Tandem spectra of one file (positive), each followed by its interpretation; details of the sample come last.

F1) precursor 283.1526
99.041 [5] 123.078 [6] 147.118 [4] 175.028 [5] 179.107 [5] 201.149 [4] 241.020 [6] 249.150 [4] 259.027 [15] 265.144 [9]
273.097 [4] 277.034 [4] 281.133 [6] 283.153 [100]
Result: Tentative composition C15H23O5+. A better scan would help confirm this. RT 127 s.

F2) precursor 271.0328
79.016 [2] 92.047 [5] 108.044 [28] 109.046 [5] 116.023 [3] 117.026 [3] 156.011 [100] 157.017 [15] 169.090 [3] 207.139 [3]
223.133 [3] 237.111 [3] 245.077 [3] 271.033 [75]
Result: Tentatively sulfamethizole, Cc1nnc(NS(=O)(=O)c2ccc(N)cc2)s1 (C9H10N4O2S2, [M+H]+). A better scan would help confirm this. (p = 0.54). RT 124 s.
Chance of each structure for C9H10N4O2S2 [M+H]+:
  sulfamethizole, Cc1nnc(NS(=O)(=O)c2ccc(N)cc2)s1: 54%
  not listed: 46%

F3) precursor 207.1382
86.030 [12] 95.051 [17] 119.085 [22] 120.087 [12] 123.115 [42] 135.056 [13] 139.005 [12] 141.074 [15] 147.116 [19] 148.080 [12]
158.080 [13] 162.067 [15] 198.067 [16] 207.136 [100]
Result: Losses from the precursor: C2H4O2 to 147.116. Tentative composition C13H19O2+. RT 123 s.

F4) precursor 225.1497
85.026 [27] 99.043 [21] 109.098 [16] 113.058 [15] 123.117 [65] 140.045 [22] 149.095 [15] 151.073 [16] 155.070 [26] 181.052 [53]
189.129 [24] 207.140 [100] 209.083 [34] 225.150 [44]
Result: Losses from the precursor: H2O to 207.140, 2 H2O to 189.129. The ion is C13H21O3+. A better scan would help confirm this. RT 127 s.

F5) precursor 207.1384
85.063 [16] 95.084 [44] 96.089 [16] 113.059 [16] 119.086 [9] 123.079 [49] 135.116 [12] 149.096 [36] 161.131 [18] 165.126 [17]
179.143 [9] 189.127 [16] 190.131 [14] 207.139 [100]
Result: Losses from the precursor: H2O to 189.127, CO to 179.143. Small ions: 149.096 C10H13O+, 135.116 C10H15+, 119.086 C9H11+. RT 130 s.

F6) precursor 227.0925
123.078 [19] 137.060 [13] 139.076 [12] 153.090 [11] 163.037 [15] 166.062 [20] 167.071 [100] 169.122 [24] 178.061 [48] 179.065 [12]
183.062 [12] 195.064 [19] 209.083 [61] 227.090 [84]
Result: Losses from the precursor: C2H4O2 to 167.071. The ion is C11H15O5+. A better scan would help confirm this. RT 120 s.

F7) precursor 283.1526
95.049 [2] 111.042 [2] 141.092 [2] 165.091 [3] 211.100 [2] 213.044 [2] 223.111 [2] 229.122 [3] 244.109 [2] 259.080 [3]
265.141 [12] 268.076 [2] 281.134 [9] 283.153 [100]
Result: Losses from the precursor: H2O to 265.141. Tentative composition C15H23O5+. A better scan would help confirm this. RT 132 s.

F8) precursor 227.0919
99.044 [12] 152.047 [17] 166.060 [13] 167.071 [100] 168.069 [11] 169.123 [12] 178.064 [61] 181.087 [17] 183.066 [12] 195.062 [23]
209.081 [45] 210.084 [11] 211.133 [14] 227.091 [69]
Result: Losses from the precursor: H2O to 209.081, CH2O2 to 181.087, C2H4O2 to 167.071. C11H15O5+; most likely C11H14O5 as [M+H]+. No structure assigned. A better scan would help confirm this. (p = 0.71). RT 120 s.
Chance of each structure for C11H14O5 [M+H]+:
  3-(5-hydroxy-2,3-dimethoxyphenyl)propanoic acid, COc1cc(O)cc(CCC(=O)O)c1OC: 17%
  Isochlamydosporol, COc1cc(=O)oc2c1C(O)OC(C)C2C: 3%
  not listed: 80%

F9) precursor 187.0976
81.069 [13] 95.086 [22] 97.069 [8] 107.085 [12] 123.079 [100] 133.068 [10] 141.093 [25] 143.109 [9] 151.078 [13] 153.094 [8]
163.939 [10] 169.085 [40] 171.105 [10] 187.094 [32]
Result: Small ions: 107.085 C8H11+, 95.086 C7H11+. RT 127 s.

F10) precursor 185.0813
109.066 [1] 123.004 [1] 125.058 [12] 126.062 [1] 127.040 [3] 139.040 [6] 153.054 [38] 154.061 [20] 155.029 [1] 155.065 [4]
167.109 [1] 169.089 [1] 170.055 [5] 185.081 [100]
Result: Losses from the precursor: CH4O to 153.054, C2H6O to 139.040. Likely 3,4,5-Trimethoxyphenol, COc1cc(O)cc(OC)c1OC or a close isomer (C9H12O4, [M+H]+). A better scan would help confirm this. (p = 0.73). RT 120 s.
Chance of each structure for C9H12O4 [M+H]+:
  3,4,5-Trimethoxyphenol, COc1cc(O)cc(OC)c1OC: 31%
  2,4,5-trimethoxyphenol, COc1cc(OC)c(OC)cc1O: 14%
  2,3,5-trimethoxyphenol, COc1cc(O)c(OC)c(OC)c1: 4%
  2,4,6-Trimethoxyphenol, COc1cc(OC)c(O)c(OC)c1: 4%
  not listed: 47%

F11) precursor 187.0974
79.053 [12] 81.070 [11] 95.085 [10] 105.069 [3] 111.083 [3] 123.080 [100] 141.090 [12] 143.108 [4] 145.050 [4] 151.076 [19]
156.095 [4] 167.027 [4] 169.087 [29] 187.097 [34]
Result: Losses from the precursor: H2O to 169.087, 2 H2O to 151.076. C9H15O4+; most likely C9H14O4 as [M+H]+. No structure assigned. A better scan would help confirm this. (p = 0.81). RT 127 s.

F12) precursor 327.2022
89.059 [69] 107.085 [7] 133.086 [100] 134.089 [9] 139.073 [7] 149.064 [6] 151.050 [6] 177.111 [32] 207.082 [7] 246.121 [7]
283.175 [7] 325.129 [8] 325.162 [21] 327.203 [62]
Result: Tentatively heptaethylene glycol, OCCOCCOCCOCCOCCOCCOCCO (C14H30O8, [M+H]+). (p = 0.58). RT 124 s.
Chance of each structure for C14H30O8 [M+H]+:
  heptaethylene glycol, OCCOCCOCCOCCOCCOCCOCCO: 58%
  not listed: 42%

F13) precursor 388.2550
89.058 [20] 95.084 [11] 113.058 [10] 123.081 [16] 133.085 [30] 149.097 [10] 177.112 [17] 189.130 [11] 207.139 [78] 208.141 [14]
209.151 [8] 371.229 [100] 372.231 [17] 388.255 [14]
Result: Tentative composition C16H38NO9+. A better scan would help confirm this. RT 132 s.

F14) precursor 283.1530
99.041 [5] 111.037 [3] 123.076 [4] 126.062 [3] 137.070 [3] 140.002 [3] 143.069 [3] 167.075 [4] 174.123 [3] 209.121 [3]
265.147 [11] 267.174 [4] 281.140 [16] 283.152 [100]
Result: Tentative composition C13H24NaO5+. A better scan would help confirm this. RT 129 s.

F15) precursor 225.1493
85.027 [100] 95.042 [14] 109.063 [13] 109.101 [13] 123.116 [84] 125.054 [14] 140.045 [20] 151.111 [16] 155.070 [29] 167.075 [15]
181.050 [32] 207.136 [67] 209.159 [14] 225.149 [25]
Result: The ion is C13H21O3+. A better scan would help confirm this. RT 126 s.

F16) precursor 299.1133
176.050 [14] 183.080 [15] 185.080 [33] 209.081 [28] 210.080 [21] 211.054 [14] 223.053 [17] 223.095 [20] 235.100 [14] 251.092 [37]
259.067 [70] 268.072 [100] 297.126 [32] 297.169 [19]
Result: Tentative composition C14H19O7+. Another ion of the same compound would help confirm this. Much of the strong signal is not assigned to this ion. RT 121 s.

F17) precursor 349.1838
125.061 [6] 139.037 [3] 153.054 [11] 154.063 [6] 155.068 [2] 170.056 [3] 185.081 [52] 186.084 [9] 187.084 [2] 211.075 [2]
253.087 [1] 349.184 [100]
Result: Tentatively heptaethylene glycol, OCCOCCOCCOCCOCCOCCOCCO (C14H30O8, [M+Na]+). Another ion of the same compound would help confirm this. (p = 0.52). RT 121 s.

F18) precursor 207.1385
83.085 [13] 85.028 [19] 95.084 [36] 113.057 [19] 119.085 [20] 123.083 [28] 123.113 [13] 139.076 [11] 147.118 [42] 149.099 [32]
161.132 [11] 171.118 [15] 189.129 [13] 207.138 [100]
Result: Losses from the precursor: 2 H2O to 171.118, CH2O2 to 161.132, C2H4O2 to 147.118, C5H8 to 139.076. Tentative composition C13H19O2+. RT 127 s.

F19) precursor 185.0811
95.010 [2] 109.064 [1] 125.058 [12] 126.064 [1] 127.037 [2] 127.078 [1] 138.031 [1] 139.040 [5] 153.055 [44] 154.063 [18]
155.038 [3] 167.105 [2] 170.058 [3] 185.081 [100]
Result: Losses from the precursor: CH4O to 153.055, C2H6O to 139.040. C9H13O4+; most likely C9H12O4 as [M+H]+. No structure assigned. A better scan would help confirm this. (p = 0.89). RT 121 s.

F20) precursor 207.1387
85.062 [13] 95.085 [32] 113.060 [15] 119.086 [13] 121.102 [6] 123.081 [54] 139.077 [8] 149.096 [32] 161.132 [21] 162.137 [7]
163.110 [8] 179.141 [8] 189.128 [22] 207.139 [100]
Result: Losses from the precursor: H2O to 189.128, CH2O2 to 161.132, C5H8 to 139.077. The ion is C13H19O2+. A better scan would help confirm this. (p = 0.98). RT 131 s.
Chance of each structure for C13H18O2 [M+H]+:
  4-Oxo-b-ionone, CC(=O)C=CC1=C(C)C(=O)CCC1(C)C: 7%
  3,5,5-trimethyl-4-[(E)-3-oxobut-1-enyl]cyclohex-2-en-1-one, CC(=O)C=CC1C(C)=CC(=O)CC1(C)C: 4%
  not listed: 89%

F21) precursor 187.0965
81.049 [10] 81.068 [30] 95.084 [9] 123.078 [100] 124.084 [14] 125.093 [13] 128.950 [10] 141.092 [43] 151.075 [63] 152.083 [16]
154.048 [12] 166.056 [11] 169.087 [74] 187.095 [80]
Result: Losses from the precursor: 2 H2O to 151.075. The ion is C9H15O4+. A better scan would help confirm this. RT 128 s.

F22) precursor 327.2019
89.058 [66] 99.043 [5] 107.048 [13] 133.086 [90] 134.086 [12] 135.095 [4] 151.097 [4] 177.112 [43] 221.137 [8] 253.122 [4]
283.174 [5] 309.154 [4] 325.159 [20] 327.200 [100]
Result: Likely heptaethylene glycol, OCCOCCOCCOCCOCCOCCOCCO (C14H30O8, [M+H]+). A better scan would help confirm this. (p = 0.72). RT 123 s.
Chance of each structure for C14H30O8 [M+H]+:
  heptaethylene glycol, OCCOCCOCCOCCOCCOCCOCCO: 72%
  not listed: 28%

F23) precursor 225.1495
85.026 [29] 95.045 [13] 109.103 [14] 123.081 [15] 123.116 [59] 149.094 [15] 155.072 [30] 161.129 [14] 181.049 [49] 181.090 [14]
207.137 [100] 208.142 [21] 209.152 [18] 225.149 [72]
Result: The ion is C13H21O3+. A better scan would help confirm this. RT 125 s.

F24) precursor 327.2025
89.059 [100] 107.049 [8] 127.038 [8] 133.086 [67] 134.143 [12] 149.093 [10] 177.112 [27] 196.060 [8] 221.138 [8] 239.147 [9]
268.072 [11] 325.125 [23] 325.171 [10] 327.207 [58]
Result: Small ions: 133.086 C6H13O3+, 107.049 C7H7O+, 89.059 C4H9O2+. Ranked ion formulas (unconfirmed): C15H27N4O4+, score 0.15; C14H31O8+, score 0.12. RT 120 s.

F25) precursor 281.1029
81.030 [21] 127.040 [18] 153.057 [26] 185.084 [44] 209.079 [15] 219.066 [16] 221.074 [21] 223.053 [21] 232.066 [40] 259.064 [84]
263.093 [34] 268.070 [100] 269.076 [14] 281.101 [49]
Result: Losses from the precursor: H2O to 263.093. The ion is C14H17O6+. A better scan would help confirm this. Much of the strong signal is not assigned to this ion. RT 121 s.

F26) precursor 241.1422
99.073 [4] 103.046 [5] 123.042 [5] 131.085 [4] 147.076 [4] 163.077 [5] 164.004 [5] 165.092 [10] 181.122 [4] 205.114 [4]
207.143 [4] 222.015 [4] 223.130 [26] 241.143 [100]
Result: Losses from the precursor: H2O to 223.130, C2H4O2 to 181.122. RT 123 s.

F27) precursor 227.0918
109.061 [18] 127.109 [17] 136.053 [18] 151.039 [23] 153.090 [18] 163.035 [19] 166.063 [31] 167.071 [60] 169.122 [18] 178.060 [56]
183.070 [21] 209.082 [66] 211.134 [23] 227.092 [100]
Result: Losses from the precursor: C2H4O2 to 167.071, C2H2O3 to 153.090. C11H15O5+; most likely C11H14O5 as [M+H]+. No structure assigned. RT 121 s.

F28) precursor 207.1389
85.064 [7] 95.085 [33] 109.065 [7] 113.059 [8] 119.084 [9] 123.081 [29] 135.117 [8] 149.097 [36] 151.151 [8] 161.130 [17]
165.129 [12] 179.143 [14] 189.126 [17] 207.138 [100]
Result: Losses from the precursor: CO to 179.143. The ion is C13H19O2+. (p = 1.00). RT 131 s.
Chance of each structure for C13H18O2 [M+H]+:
  4-Oxo-b-ionone, CC(=O)C=CC1=C(C)C(=O)CCC1(C)C: 8%
  3,5,5-trimethyl-4-[(E)-3-oxobut-1-enyl]cyclohex-2-en-1-one, CC(=O)C=CC1C(C)=CC(=O)CC1(C)C: 5%
  not listed: 87%

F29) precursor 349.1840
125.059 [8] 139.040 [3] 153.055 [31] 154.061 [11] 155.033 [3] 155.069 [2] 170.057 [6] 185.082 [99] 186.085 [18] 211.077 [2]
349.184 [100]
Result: Tentative composition C14H30NaO8+. Another ion of the same compound would help confirm this. RT 120 s.
